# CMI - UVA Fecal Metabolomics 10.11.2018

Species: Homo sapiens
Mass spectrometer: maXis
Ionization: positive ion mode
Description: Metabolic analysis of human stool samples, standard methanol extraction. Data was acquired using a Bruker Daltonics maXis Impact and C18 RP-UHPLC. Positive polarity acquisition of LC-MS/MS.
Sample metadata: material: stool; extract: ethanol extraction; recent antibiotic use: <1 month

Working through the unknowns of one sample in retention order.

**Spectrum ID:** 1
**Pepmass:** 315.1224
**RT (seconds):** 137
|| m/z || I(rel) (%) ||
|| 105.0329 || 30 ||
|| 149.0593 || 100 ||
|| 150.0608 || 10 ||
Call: Likely Diethylene glycol dibenzoate, O=C(OCCOCCOC(=O)c1ccccc1)c1ccccc1 (C18H18O5, [M+H]+).
Chance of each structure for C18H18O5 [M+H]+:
Diethylene glycol dibenzoate, O=C(OCCOCCOC(=O)c1ccccc1)c1ccccc1 0.84
not listed 0.16
Fragment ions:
149.0593: C9H9O2+ (*CCOC(=O)c1ccccc1)
105.0329: C7H5O+ benzoyl

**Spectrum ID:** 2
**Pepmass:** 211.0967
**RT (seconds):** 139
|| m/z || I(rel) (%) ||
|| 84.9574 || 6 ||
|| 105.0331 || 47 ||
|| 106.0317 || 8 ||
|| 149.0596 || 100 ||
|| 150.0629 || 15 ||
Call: Likely 2-(2-Hydroxyethoxy)ethyl benzoate, O=C(OCCOCCO)c1ccccc1 (C11H14O4, [M+H]+). Class: Benzene and substituted derivatives. This scan alone may not settle the call.
Chance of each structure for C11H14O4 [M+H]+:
2-(2-Hydroxyethoxy)ethyl benzoate, O=C(OCCOCCO)c1ccccc1 0.77
not listed 0.23
Fragment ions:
149.0596: C9H9O2+ (*CCOC(=O)c1ccccc1)
105.0331: C7H5O+ benzoyl

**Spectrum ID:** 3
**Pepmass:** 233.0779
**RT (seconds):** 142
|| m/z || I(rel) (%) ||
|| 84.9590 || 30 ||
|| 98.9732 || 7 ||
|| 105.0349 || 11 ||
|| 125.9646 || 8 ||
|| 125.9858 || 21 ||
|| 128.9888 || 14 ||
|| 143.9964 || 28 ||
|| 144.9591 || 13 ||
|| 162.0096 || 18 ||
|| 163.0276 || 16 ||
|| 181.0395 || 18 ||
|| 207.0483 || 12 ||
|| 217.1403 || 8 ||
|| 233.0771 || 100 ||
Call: Best ion formula, uncertain: C11H14NaO4+. This ion alone may not settle the call. Much of the strong signal is not assigned to this ion.

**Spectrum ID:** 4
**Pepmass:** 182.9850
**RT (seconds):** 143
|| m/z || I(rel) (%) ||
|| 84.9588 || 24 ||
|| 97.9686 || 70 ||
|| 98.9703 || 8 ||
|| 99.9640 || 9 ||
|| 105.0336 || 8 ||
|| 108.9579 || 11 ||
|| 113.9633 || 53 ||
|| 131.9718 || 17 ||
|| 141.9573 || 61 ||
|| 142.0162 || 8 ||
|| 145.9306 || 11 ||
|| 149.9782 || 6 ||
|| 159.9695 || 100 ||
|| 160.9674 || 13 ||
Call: Reads as inorganic or metal-containing ion.

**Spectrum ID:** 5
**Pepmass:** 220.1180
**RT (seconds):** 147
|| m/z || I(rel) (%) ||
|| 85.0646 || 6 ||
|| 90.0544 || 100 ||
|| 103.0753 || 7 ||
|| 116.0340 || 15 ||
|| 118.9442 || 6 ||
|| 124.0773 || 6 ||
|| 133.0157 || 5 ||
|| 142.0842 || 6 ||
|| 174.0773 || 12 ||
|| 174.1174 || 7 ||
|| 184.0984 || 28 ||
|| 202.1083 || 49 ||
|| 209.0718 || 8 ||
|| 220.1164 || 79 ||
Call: Likely pantothenic acid, CC(C)(CO)C(O)C(=O)NCCC(=O)O (C9H17NO5, [M+H]+). Class: Organooxygen compounds. This scan alone may not settle the call.
Chance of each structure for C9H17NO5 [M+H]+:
pantothenic acid, CC(C)(CO)C(O)C(=O)NCCC(=O)O 0.86
not listed 0.14
Fragment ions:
220.1164: precursor
116.0340: C4H6NO3+ (*C(=O)NCCC(=O)O)
103.0753: C5H11O2+ (*C(O)C(C)(C)CO)
90.0544: C3H8NO2+ (loss of C6H10O3)
85.0646: C5H9O+ (loss of C4H9NO4)

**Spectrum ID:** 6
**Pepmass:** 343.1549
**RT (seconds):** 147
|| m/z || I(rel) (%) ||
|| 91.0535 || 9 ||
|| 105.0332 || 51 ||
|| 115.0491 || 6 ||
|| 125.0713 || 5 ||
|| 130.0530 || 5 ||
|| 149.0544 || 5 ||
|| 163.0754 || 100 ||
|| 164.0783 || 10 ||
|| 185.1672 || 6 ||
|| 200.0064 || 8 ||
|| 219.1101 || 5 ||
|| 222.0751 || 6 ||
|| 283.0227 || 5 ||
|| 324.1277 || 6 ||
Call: [M+H]+ of C20H22O5; best candidate, uncertain: Di(propylene glycol) dibenzoate, CC(COCC(C)OC(=O)c1ccccc1)OC(=O)c1ccccc1. Class: Benzene and substituted derivatives.
Chance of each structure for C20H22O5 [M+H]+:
Di(propylene glycol) dibenzoate, CC(COCC(C)OC(=O)c1ccccc1)OC(=O)c1ccccc1 0.52
2-(2-benzoyloxypropoxy)propyl benzoate, CC(COC(=O)c1ccccc1)OCC(C)OC(=O)c1ccccc1 0.09
3-(3-benzoyloxypropoxy)propyl benzoate, O=C(OCCCOCCCOC(=O)c1ccccc1)c1ccccc1 0.07
not listed 0.32
Fragment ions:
163.0754: C10H11O2+ (loss of C10H12O3)
105.0332: C7H5O+
91.0535: C7H7+

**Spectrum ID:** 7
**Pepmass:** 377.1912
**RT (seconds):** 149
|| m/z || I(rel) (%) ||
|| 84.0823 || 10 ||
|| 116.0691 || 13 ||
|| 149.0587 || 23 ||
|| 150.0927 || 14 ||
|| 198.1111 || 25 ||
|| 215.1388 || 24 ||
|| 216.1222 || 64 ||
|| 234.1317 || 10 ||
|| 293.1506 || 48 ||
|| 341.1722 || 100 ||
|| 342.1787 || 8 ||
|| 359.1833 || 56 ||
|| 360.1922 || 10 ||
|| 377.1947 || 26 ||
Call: Best ion formula, uncertain: C16H29N2O8+. This scan alone may not settle the call.

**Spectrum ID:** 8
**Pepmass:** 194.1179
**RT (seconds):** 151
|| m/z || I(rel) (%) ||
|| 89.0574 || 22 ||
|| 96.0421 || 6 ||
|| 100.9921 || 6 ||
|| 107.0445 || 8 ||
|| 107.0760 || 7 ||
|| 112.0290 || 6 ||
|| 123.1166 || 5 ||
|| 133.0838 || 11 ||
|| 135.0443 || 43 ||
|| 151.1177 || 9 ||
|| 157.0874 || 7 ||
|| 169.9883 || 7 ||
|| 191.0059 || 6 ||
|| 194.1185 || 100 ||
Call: Ion C11H16NO2+, likely [M+H]+ of C11H15NO2; structure open.

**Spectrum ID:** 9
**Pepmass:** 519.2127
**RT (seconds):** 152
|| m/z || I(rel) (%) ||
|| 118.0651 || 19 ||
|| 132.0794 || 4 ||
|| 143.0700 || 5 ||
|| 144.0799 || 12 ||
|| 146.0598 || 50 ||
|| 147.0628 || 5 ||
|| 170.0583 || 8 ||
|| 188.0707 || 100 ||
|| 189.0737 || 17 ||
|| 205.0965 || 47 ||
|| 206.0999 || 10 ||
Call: By mass alone: 144.0799 C10H10N+, 143.0700 C7H11O3+, 118.0651 C8H8N+.

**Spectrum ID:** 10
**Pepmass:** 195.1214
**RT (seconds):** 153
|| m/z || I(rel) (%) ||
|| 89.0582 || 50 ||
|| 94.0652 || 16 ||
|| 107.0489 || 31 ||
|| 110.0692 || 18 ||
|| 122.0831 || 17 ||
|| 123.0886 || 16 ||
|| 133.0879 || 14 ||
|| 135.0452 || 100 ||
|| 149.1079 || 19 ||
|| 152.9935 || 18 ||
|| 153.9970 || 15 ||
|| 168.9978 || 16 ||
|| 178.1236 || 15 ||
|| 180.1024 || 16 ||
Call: Best ion formula, uncertain: C11H16NO2+. The selected precursor is its M+1 isotope peak.

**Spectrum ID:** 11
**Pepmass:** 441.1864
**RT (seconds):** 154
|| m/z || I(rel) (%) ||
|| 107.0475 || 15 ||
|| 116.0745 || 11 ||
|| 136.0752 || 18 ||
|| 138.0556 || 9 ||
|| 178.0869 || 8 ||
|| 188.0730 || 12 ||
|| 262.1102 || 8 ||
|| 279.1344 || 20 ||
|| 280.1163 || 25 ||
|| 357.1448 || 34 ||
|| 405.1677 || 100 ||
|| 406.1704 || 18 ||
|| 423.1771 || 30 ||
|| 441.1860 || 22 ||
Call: Ion C20H29N2O9+, likely [M+H]+ of C20H28N2O9; structure open.

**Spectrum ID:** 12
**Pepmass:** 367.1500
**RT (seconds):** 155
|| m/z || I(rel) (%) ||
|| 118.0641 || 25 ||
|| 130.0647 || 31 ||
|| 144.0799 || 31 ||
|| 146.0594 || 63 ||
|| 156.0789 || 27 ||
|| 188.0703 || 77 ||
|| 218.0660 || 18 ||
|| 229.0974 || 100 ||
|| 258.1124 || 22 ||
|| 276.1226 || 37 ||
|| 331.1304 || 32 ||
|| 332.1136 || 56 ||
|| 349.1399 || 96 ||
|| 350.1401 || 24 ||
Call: Likely 1-beta-D-Glucopyranosyl-L-tryptophan, NC(Cc1cn(C2OC(CO)C(O)C(O)C2O)c2ccccc12)C(=O)O or a close isomer (C17H22N2O7, [M+H]+).
Chance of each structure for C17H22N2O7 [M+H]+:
Tryptophan 2-C-mannoside, NC(Cc1c(C2OC(CO)C(O)C(O)C2O)[nH]c2ccccc12)C(=O)O 0.30
1-beta-D-Glucopyranosyl-L-tryptophan, NC(Cc1cn(C2OC(CO)C(O)C(O)C2O)c2ccccc12)C(=O)O 0.22
O=C(O)C1Cc2c([nH]c3ccccc23)C(C(O)C(O)C(O)C(O)CO)N1 0.03
not listed 0.45
Fragment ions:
349.1399: C17H21N2O6+ (loss of H2O)
332.1136: C17H18NO6+ (loss of H2O + NH3)
276.1226: C15H18NO4+ (loss of C2H5NO3)
258.1124: C15H16NO3+ (loss of C2H7NO4)
229.0974: C13H13N2O2+ (loss of C4H10O5)
218.0660: C8H12NO6+ (loss of C9H11NO)
188.0703: C11H10NO2+ (loss of C6H13NO5)
146.0594: C9H8NO+
144.0799: C10H10N+
130.0647: C9H8N+
118.0641: C8H8N+

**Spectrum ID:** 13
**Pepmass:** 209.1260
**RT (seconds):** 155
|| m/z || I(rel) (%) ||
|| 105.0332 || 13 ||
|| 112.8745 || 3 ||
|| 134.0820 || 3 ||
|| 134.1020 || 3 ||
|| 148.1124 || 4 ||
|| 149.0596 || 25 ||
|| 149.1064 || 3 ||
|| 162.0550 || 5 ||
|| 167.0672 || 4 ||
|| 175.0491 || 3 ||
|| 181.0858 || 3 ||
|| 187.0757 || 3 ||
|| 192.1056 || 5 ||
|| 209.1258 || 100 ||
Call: The ion is C9H18N2NaO2+. This ion alone may not settle the call.

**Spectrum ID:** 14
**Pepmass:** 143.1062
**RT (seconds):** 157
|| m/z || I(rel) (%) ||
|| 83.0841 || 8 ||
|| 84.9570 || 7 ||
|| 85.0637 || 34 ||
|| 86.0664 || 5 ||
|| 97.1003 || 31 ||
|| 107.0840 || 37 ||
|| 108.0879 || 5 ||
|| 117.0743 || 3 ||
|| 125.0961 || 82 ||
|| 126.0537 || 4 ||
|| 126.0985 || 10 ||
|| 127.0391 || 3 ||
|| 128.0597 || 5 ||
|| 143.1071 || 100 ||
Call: Ion C8H15O2+, likely [M+H]+ of C8H14O2; structure open. This scan alone may not settle the call.
Fragment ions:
143.1071: precursor
125.0961: C8H13O+ (loss of H2O)
97.1003: C7H13+ (loss of CH2O2)
85.0637: C5H9O+ (loss of C3H6O)

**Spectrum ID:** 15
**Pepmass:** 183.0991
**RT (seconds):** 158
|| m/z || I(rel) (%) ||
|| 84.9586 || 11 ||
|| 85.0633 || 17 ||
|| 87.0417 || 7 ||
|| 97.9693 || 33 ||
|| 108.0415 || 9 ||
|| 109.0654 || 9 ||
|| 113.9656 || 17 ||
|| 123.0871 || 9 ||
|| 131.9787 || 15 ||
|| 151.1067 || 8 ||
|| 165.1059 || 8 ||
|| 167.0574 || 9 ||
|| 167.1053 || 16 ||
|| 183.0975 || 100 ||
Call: No confident match or formula.

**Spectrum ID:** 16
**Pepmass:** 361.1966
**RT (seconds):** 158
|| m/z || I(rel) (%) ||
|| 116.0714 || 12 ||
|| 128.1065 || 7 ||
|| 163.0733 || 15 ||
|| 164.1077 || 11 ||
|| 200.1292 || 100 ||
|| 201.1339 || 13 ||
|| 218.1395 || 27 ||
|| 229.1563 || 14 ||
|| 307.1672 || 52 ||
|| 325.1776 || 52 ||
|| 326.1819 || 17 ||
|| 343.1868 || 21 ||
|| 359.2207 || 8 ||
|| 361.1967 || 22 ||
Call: The ion is C16H29N2O7+. This scan alone may not settle the call.

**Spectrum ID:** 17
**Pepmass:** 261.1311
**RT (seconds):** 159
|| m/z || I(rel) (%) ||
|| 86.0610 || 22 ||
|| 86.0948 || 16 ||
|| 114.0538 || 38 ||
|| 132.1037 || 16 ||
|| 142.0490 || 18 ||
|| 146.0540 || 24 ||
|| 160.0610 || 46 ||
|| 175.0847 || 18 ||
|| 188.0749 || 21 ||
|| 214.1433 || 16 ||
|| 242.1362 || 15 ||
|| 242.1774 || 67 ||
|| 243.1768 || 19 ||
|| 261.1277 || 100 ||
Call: Not annotated.

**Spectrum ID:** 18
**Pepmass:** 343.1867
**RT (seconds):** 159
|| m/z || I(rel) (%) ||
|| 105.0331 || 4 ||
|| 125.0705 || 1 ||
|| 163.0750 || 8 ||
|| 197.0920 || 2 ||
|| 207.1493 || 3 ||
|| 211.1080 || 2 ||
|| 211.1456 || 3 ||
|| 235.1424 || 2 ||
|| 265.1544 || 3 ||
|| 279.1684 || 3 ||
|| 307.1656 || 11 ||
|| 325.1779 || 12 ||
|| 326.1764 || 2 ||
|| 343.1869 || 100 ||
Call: Ion C16H27N2O6+, likely [M+H]+ of C16H26N2O6; structure open.
Fragment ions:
343.1869: precursor
307.1656: C16H23N2O4+ (loss of 2 H2O)
279.1684: C15H23N2O3+ (loss of CH2O2 + H2O)
265.1544: C14H21N2O3+ (loss of C2H6O3)
235.1424: C13H19N2O2+ (loss of C3H8O4)
211.1080: C10H15N2O3+ (loss of C6H12O3)
207.1493: C12H19N2O+ (loss of C4H8O5)
197.0920: C9H13N2O3+ (loss of C7H14O3)
163.0750: C10H11O2+ (loss of C6H16N2O4)
125.0705: C6H9N2O+
105.0331: C7H5O+

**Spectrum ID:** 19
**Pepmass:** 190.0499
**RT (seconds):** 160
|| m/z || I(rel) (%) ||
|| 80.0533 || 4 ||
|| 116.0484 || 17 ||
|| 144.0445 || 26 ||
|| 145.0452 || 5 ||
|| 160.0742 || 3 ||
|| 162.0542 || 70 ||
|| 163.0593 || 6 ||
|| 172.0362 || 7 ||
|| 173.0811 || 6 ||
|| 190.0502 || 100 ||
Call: [M+H]+ of C10H7NO3; best candidate, uncertain: Kynurenic acid, O=C(O)c1cc(=O)c2ccccc2[nH]1. This scan alone may not settle the call.
Chance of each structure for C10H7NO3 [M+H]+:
Kynurenic acid, O=C(O)c1cc(=O)c2ccccc2[nH]1 0.54
8-hydroxy-2-quinolinecarboxylic acid, O=C(O)c1ccc2cccc(O)c2n1 0.10
not listed 0.36
Fragment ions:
190.0502: precursor
162.0542: C9H8NO2+ (loss of CO)
144.0445: C9H6NO+ (loss of CH2O2)
116.0484: C8H6N+ (loss of C2H2O3)

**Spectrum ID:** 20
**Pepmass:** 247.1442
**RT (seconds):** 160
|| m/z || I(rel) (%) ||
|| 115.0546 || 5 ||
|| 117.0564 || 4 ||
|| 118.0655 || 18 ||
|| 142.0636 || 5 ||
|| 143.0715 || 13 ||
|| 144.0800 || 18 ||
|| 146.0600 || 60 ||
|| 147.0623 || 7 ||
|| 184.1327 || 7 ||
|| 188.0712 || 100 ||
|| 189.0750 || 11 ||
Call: The ion is C14H19N2O2+. This scan alone may not settle the call.

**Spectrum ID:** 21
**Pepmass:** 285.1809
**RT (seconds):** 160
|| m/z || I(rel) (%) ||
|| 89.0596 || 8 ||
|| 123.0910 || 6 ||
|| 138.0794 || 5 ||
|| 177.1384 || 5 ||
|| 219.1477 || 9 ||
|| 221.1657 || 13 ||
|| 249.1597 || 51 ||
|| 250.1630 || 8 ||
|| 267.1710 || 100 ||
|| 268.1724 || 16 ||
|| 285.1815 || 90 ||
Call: Ion C14H25N2O4+, likely [M+H]+ of C14H24N2O4; structure open.
Fragment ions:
285.1815: precursor
267.1710: C14H23N2O3+ (loss of H2O)
249.1597: C14H21N2O2+ (loss of 2 H2O)
219.1477: C13H19N2O+ (loss of CH6O3)
177.1384: C11H17N2+ (loss of C3H8O4)
123.0910: C7H11N2+ (loss of C7H14O4)

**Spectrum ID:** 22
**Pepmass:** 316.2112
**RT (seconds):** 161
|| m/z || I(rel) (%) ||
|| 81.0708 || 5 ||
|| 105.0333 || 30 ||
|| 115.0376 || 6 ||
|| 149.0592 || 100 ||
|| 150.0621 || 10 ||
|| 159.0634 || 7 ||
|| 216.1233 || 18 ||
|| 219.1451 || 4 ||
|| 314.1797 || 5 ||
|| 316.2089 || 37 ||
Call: Best ion formula, uncertain: C16H30NO5+. This scan alone may not settle the call.
Chance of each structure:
COC(=O)CCC(=O)OCCN1C(C)(C)CC(O)CC1(C)C as [M+H]+ 0.32
CCCCCC(=O)CCC1C(O)CC(=O)C1CCC(=O)O as [M+NH4]+ 0.04
C=C(CC(=O)OC)OOCCN1C(C)(C)CC(O)CC1(C)C as [M+H]+ 0.03
COC(=O)CCC(=O)OCCN1C(C)(C)CCC(O)C1(C)C as [M+H]+ 0.03
not listed 0.58
Fragment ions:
316.2089: precursor
216.1233: C10H18NO4+ (loss of C6H12O)
149.0592: C9H9O2+ (loss of C7H21NO3)
105.0333: C7H5O+

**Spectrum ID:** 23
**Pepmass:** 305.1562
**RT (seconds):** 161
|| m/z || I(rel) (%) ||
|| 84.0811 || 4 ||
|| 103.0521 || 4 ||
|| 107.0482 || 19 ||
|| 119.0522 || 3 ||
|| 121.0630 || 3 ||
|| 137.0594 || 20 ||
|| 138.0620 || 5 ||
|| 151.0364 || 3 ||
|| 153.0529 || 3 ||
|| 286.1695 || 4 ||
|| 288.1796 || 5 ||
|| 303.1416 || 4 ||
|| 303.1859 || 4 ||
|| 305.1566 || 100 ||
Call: By mass alone: 84.0811 C5H10N+.

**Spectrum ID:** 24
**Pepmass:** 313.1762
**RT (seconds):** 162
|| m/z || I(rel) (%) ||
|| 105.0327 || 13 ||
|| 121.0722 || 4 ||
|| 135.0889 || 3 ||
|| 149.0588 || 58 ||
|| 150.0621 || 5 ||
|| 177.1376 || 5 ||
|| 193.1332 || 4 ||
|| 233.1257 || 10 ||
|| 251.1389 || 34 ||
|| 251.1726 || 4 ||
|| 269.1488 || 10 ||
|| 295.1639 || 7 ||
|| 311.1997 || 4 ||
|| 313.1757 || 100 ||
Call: Ranked ion formulas (unconfirmed): C15H25N2O5+, score 0.85. If right, neutral C15H24N2O5, [M+H]+. Under C15H25N2O5+: fragments: 295.1639 C15H23N2O4+, 269.1488 C13H21N2O4+, 251.1389 C13H19N2O3+, 193.1332 C11H17N2O+, 177.1376 C11H17N2+, 149.0588 C9H9O2+, 105.0327 C7H5O+.

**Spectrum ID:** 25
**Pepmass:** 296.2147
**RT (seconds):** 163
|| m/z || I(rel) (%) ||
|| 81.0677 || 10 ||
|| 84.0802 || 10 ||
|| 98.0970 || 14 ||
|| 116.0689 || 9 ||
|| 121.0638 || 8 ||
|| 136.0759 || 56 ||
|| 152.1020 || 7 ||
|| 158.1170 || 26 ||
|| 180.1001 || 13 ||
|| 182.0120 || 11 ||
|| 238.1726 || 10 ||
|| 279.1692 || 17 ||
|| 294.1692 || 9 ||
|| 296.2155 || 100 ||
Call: By mass alone: 98.0970 C6H12N+, 84.0802 C5H10N+.

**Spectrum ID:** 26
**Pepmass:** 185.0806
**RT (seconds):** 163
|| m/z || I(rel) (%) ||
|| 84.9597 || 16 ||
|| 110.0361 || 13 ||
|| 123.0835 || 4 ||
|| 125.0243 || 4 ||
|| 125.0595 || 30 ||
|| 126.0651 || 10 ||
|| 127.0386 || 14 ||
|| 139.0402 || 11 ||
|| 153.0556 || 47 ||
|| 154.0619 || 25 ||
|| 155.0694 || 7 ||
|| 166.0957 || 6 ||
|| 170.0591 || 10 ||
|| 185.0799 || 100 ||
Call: The ion is C9H13O4+.

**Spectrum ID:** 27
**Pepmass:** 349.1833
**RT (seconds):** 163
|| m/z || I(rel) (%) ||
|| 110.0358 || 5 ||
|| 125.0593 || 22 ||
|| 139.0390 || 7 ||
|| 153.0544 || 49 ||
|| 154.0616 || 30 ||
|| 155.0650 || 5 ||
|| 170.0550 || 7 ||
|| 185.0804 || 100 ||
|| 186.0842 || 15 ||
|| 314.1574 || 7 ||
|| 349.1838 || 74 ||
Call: Likely heptaethylene glycol, OCCOCCOCCOCCOCCOCCOCCO or a close isomer (C14H30O8, [M+Na]+). This ion alone may not settle the call.
Fragment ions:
349.1838: precursor
185.0804: C9H13O4+ (loss of C5H17NaO4)
154.0616: C8H10O3+•
153.0544: C8H9O3+ (loss of C6H21NaO5)
139.0390: C7H7O3+
125.0593: C7H9O2+

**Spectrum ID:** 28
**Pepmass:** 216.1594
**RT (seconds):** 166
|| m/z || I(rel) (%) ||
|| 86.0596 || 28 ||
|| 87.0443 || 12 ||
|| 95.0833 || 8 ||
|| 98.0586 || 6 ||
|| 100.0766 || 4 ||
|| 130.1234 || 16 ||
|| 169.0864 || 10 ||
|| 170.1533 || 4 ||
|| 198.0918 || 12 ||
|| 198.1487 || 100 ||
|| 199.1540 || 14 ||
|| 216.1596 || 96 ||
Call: The ion is C11H22NO3+. This scan alone may not settle the call.
Fragment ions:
216.1596: precursor
198.1487: C11H20NO2+ (loss of H2O)
170.1533: C10H20NO+ (loss of CH2O2)
87.0443: C4H7O2+ (loss of C7H15NO)
86.0596: C4H8NO+ (loss of C7H14O2)

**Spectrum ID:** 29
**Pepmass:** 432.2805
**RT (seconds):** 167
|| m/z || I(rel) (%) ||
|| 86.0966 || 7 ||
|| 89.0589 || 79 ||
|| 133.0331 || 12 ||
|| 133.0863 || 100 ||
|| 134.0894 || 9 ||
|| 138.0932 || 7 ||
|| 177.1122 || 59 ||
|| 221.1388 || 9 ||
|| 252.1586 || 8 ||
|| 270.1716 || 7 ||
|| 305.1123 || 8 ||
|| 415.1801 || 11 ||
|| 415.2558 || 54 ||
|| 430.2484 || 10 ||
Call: Best ion formula, uncertain: C18H42NO10+.
Fragment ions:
221.1388: C10H21O5+
177.1122: C8H17O4+
133.0863: C6H13O3+
89.0589: C4H9O2+
86.0966: C5H12N+
